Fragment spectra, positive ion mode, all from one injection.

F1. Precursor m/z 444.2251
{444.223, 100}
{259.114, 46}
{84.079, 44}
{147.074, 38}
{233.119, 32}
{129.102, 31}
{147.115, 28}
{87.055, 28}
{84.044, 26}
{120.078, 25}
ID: Small ions: 129.102 C6H13N2O+, 87.055 C3H7N2O+, 84.044 C4H6NO+. Possible markers: 84.044 (glutamate or glutamine fragment). Retention 2.0 min.

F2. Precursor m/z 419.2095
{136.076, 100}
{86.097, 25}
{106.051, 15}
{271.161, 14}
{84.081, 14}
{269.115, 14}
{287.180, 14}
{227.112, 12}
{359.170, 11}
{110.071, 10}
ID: Small ions: 136.076 C8H10NO+, 86.097 C5H12N+, 84.081 C5H10N+. Possible markers: 136.076 (tyrosine immonium), 86.097 (leucine or isoleucine immonium). Retention 2.1 min.

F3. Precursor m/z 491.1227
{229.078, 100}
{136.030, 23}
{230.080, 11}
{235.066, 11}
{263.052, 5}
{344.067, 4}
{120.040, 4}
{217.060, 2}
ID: Candidate ion formulas, none certain: C21H23N4O8S+ 0.11. Retention 2.5 min.

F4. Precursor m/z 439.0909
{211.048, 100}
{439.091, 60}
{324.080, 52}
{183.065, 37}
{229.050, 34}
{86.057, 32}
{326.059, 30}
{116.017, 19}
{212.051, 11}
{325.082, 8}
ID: Candidate ion formulas, none certain: C17H19N4O8S+ 0.18. Retention 2.6 min.

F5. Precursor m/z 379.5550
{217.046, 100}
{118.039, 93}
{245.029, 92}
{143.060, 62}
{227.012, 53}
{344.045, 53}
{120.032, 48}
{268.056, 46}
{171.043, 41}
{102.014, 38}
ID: Small ions: 143.060 C9H7N2+. Retention 2.7 min.

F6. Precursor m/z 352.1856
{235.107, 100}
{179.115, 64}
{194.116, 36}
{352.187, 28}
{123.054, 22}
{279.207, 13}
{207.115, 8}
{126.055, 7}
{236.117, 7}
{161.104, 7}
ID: Small ions: 126.055 C6H8NO2+. Candidate ion formulas, none certain: C17H26N3O5+ 0.19. Retention 3.2 min.

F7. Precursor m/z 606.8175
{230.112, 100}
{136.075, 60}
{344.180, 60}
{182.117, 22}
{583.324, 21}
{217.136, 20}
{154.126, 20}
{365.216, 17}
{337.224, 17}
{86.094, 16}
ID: Unassigned. Retention 3.4 min.

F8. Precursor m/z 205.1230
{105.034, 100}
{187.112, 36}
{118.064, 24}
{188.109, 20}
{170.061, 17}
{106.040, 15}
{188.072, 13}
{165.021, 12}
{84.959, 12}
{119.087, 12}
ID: Composition C13H17O2+; not identified further. A better scan would help confirm this. Retention 3.6 min.

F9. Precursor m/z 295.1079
{295.108, 100} C17H15N2O3+ precursor
{235.084, 82}
{167.059, 68} C11H7N2+
{236.094, 45} C15H12N2O+•
{265.096, 37} C16H13N2O2+ (CH2O lost)
{263.080, 23} C16H11N2O2+ (CH4O lost)
{237.102, 17} C15H13N2O+ (C2H2O2 lost)
{140.048, 17} C10H6N+
{266.103, 13} C16H14N2O2+•
{177.020, 11}
ID: Tentative composition C17H15N2O3+. (p = 0.59). Retention 4.0 min.

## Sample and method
Species named by the depositors: Homo sapiens
Mass spectrometer: maXis
Preparation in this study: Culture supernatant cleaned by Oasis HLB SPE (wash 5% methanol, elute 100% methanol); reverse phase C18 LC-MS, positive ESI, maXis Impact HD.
Material: culture supernatant
Extract: SPE, 100% methanol elution
Medium: tryptic soy broth
Strain: Streptococcus sp. ACS2
Method: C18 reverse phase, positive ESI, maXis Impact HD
Setting: aerobic
Project: HMP cultures full set
Tags: bacteria, cultures, gut
